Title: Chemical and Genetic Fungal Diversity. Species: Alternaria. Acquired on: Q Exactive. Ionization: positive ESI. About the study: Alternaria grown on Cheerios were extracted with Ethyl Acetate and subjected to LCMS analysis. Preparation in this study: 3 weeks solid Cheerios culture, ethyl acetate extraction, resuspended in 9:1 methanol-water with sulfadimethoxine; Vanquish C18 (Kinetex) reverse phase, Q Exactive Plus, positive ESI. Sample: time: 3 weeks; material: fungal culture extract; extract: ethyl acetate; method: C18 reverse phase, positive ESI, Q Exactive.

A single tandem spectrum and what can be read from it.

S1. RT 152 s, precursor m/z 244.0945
203.0676 999 C10H12NaO3+ (C2H3N lost)
86.0963 725 C5H12N+ (C7H3NaO3 lost)
151.0726 158 C7H12NaO2+ (C5H3NO lost)
181.0836 73
204.0710 54
163.0727 51 C8H12NaO2+ (C4H3NO lost)
184.0217 46
Call: Best ion formula, uncertain: C12H15NNaO3+. A better scan would help confirm this. Confidence 0.73.
